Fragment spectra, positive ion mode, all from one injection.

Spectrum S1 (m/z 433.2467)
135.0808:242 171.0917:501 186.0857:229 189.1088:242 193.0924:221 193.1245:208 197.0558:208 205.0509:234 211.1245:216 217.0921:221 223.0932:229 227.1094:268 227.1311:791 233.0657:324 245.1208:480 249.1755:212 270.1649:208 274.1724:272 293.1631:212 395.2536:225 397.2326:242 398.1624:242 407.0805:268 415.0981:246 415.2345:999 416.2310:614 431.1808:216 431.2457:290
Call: Tentative composition C21H37O9+. This scan alone may not settle the call. Much of the strong signal is not assigned to this ion. Eluted at 259 s.

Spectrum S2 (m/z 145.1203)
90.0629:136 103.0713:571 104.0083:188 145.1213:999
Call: Composition C8H17O2+; not identified further. This scan alone may not settle the call. Eluted at 276 s.

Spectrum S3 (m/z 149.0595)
105.0340:158[C7H5O+ (loss of C2H4O)] 105.5265:13 111.4985:21 149.0589:999[precursor]
Call: Composition C9H9O2+; not identified further. This scan alone may not settle the call. Estimated probability 0.98. Eluted at 304 s.
Chance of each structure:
- Cinnamic acid, O=C(O)C=Cc1ccccc1 as [M+H]+ 0.21
- Vinyl benzoate, C=COC(=O)c1ccccc1 as [M+H]+ 0.07
- 2-Hydroxyethyl benzoate, O=C(OCCO)c1ccccc1 as [M+H-H2O]+ 0.05
- 2-phenyl-1,3-dioxolan-2-ol, OC1(c2ccccc2)OCCO1 as [M+H-H2O]+ 0.03
- none of these 0.64

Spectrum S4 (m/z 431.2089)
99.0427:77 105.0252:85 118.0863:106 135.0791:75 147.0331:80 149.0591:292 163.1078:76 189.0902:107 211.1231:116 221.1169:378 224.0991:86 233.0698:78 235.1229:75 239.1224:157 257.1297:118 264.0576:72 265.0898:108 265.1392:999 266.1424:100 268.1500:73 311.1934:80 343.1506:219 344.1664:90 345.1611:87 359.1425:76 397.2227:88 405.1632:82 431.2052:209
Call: Tentative formulas, best first: C22H31N4O3S+ 0.08. By mass alone: 118.0863 C5H12NO2+. Eluted at 317 s.

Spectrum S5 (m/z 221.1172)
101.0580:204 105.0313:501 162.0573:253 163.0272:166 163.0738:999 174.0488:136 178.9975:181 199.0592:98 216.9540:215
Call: Composition C13H17O3+; not identified further. This scan alone may not settle the call. Eluted at 320 s.

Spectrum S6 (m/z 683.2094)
195.0987:119[C9H16NaO3+] 213.0382:93 227.1157:84 233.0763:500[C11H14NaO4+] 234.0808:138 313.1616:81 337.0497:172 337.1028:753 338.0685:141 338.1057:478 339.0979:96[C21H16NaO3+] 353.0193:128 353.0993:999 354.1002:194 365.1284:558 366.1354:843 367.1060:305 367.1377:240 367.2012:157[C25H28NaO+] 368.1339:153 371.1886:87 372.7372:105 373.1796:180 445.2409:80[C29H33O4+] 663.3871:88 680.3418:85 680.3887:131 681.3574:96
Call: Likely formula C18H18O6 ([2M+Na]+, ion C36H36NaO12+). This ion alone may not settle the call. Estimated probability 0.84. Eluted at 337 s.

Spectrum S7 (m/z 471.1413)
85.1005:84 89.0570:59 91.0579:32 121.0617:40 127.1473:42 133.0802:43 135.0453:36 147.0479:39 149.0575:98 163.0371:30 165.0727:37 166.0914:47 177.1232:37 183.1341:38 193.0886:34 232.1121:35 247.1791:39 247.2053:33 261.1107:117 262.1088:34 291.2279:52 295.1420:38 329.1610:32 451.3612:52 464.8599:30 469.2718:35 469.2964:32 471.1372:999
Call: By mass alone: 127.1473 C9H19+, 85.1005 C6H13+. Eluted at 380 s.

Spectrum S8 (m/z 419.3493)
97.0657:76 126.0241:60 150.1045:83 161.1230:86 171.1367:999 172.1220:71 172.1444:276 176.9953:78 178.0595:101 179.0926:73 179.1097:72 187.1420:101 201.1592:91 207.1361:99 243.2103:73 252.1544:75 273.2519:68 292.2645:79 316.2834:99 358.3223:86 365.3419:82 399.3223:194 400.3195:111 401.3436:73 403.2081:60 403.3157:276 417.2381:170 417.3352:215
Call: Tentative formulas, best first: C27H47O3+ 0.48. Eluted at 445 s.

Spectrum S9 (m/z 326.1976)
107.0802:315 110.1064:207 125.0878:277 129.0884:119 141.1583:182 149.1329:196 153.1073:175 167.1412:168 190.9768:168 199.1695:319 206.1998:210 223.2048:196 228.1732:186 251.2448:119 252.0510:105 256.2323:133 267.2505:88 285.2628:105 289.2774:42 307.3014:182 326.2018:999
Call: By mass alone: 149.1329 C11H17+, 107.0802 C3H11N2O2+. Eluted at 503 s.

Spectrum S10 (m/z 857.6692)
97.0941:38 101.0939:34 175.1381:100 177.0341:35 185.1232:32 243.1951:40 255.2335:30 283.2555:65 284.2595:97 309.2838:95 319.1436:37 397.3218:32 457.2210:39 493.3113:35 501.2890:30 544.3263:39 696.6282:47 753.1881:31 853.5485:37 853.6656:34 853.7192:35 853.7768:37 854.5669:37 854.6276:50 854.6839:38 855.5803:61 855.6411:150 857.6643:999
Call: Tentative composition C44H93N2O13+. This ion alone may not settle the call. Eluted at 537 s.

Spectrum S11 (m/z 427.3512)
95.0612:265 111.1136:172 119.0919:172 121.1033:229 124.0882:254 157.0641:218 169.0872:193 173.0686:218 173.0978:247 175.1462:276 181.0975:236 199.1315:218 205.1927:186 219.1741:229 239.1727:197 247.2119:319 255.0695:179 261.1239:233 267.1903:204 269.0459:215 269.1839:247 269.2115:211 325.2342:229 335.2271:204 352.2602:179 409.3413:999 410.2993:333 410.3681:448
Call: Tentative composition C29H47O2+. This scan alone may not settle the call. Much of the strong signal is not assigned to this ion. Eluted at 541 s.

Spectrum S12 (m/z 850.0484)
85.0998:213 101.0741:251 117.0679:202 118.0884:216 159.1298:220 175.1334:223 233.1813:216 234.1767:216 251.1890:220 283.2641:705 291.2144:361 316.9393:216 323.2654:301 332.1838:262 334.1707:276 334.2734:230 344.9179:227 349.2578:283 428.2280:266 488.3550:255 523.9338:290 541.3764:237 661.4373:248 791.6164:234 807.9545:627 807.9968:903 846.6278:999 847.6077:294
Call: By mass alone: 85.0998 C6H13+. Eluted at 560 s.

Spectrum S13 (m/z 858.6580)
97.0994:137 165.0277:112 166.1259:125 175.1364:197 208.1382:108 255.2210:112 276.2328:137 278.2061:139[C15H29NNaO2+] 291.2069:204 294.2380:137[C16H33NNaO2+] 313.2443:116 467.3560:114 508.4202:145[C27H58NO7+] 526.4608:120 527.4349:129[C31H59O6+] 573.3738:143 575.4697:139 678.5826:502 678.6414:129 679.6136:245 696.4904:204 696.6161:999 697.4772:150 697.5471:131[C37H77O11+] 697.6113:748 698.6111:214 855.6541:177 855.7158:147
Call: Tentative composition C46H93NNaO11+. This ion alone may not settle the call. Estimated probability 0.57. Eluted at 581 s.

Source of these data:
Species: Homo sapiens
Instrument: maXis
Method: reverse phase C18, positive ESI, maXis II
Clinical group: deceased
Extract: 80% methanol
Material: skin swab
Treatment: decomposition of donor body outdoors
Project: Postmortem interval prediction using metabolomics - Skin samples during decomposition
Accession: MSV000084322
